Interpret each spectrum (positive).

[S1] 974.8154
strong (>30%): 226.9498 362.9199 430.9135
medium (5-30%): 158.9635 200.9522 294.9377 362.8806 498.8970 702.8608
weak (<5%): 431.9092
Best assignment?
Likely salt cluster ion: C14H14O28Na15+. Elutes at 12.3 min.

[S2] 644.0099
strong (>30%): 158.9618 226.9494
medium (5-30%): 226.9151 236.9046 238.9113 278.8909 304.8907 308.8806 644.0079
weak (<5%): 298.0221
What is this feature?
Reads as inorganic or metal-containing ion. Elutes at 12.3 min.

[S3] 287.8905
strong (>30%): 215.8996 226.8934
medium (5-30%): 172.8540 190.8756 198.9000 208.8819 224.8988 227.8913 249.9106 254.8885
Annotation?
Reads as inorganic or metal-containing ion. Elutes at 12.6 min.

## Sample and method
Acquired on: maXis
Run type: blank
Method: positive mode LC-MS/MS, maXis
Data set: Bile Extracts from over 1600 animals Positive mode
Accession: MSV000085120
